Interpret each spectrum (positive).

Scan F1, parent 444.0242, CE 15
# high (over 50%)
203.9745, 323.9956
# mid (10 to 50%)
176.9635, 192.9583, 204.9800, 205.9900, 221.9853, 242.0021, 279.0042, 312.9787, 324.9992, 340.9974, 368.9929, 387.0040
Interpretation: Losses from the precursor: C2H5NO2 to 368.9929. It comes off at 2.8 min.

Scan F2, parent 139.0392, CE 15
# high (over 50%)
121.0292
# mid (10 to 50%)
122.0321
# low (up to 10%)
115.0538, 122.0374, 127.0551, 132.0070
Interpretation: [M+H]+ of C7H6O3; best candidate, uncertain: Salicylic acid, O=C(O)c1ccccc1O. It comes off at 2.8 min.
Possible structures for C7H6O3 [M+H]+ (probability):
  Salicylic acid, O=C(O)c1ccccc1O 0.68
  4-oxocyclohexa-2,5-diene-1-carboxylic acid, O=C1C=CC(C(=O)O)C=C1 0.07
  something else 0.25
Assigned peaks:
  m/z 121.0292 C7H5O2+ (loss of H2O)

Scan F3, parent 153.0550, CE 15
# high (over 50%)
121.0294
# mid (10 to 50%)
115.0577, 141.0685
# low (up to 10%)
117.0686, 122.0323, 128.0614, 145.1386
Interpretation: Losses from the precursor: CH4O to 121.0294. Formula candidates: C8H9O3+, score 0.66. It comes off at 2.9 min.

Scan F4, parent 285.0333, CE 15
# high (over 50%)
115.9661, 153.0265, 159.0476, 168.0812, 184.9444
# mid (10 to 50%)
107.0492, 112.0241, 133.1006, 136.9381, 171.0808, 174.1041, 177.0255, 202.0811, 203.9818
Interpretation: Unknown. It comes off at 3.1 min.

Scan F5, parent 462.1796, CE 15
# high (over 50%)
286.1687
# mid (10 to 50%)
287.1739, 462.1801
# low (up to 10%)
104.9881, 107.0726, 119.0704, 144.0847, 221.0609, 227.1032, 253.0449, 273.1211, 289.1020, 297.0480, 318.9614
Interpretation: Not annotated. It comes off at 3.3 min.

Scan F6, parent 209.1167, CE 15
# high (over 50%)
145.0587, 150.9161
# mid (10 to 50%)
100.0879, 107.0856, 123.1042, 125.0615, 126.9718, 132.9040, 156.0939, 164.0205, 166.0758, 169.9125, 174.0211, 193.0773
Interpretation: Tentative composition C12H17O3+. Much of the strong signal is not assigned to this ion. It comes off at 3.6 min.

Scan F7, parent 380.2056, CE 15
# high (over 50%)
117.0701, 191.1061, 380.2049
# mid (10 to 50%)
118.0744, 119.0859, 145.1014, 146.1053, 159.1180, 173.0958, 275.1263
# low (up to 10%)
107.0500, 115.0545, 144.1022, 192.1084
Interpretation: Tentative composition C20H30NO6+. It comes off at 3.7 min.
Assigned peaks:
  m/z 107.0500 C7H7O+
  m/z 115.0545 C9H7+
  m/z 117.0701 C9H9+
  m/z 119.0859 C9H11+
  m/z 144.1022 C7H14NO2+
  m/z 145.1014 C11H13+
  m/z 159.1180 C12H15+
  m/z 173.0958 C12H13O+
  m/z 191.1061 C12H15O2+
  m/z 275.1263 C16H19O4+
  m/z 380.2049 precursor

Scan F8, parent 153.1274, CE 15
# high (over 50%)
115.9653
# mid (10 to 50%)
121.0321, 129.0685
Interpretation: Tentative composition C10H17O+. It comes off at 3.8 min.

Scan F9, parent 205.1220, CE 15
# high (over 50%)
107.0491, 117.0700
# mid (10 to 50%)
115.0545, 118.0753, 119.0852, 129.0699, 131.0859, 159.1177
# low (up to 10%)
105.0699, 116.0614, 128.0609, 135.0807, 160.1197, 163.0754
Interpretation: [M+H-H2O]+ of C13H18O3; best candidate, uncertain: 2-Hydroxyibuprofen, CC(C(=O)O)c1ccc(CC(C)(C)O)cc1. Likely class: Phenylpropanoic acids. It comes off at 3.9 min.
Possible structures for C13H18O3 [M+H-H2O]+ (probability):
  2-Hydroxyibuprofen, CC(C(=O)O)c1ccc(CC(C)(C)O)cc1 0.58
  something else 0.42
Assigned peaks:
  m/z 107.0491 C7H7O+ (loss of C6H10O)
  m/z 115.0545 C9H7+ (loss of C4H10O2)
  m/z 117.0700 C9H9+ (loss of C4H8O2)
  m/z 119.0852 C9H11+ (loss of C4H6O2)
  m/z 129.0699 C10H9+ (loss of C3H8O2)
  m/z 131.0859 C10H11+ (loss of C3H6O2)
  m/z 135.0807 C9H11O+ (loss of C4H6O)
  m/z 159.1177 C12H15+ (loss of CH2O2)
  m/z 163.0754 C10H11O2+ (loss of C3H6)

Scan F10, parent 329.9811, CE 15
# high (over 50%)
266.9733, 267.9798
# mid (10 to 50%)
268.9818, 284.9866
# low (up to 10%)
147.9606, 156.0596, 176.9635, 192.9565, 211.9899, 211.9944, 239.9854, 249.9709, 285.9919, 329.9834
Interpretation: Likely inorganic or metal-containing ion. It comes off at 4.0 min.

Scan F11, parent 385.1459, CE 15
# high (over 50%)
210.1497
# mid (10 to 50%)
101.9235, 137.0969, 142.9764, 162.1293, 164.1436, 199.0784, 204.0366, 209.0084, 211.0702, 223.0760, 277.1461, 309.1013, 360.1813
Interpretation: By mass alone: 164.1436 C11H18N+. It comes off at 4.1 min.

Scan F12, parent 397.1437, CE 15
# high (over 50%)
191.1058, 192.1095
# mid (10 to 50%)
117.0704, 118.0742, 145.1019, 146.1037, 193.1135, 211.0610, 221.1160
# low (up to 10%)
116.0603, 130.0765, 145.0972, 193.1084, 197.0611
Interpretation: By mass alone: 145.1019 C11H13+, 117.0704 C9H9+. Formula candidates: C18H25N2O6S+, score 0.12. It comes off at 4.2 min.

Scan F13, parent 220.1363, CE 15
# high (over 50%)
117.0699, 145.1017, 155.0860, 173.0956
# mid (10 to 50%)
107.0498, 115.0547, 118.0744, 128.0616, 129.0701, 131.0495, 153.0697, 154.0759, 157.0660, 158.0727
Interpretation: Not annotated. It comes off at 4.3 min.

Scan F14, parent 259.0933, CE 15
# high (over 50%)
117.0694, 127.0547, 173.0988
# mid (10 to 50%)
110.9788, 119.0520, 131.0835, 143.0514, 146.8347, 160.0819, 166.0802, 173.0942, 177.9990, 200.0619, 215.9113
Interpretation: Tentative composition C13H16NaO4+. This ion alone may not settle the call. Much of the strong signal is not assigned to this ion. It comes off at 4.4 min.

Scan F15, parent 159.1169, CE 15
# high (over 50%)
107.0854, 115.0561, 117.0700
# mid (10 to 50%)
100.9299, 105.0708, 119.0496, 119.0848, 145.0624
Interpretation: Tentative composition C12H15+. The spectrum may be mixed. It comes off at 4.5 min.
Assigned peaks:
  m/z 105.0708 C8H9+ (loss of C4H6)
  m/z 107.0854 C8H11+ (loss of C4H4)
  m/z 117.0700 C9H9+ (loss of C3H6)
  m/z 119.0848 C9H11+ (loss of C3H4)

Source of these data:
MS platform: Waters SYNAPT G2-S
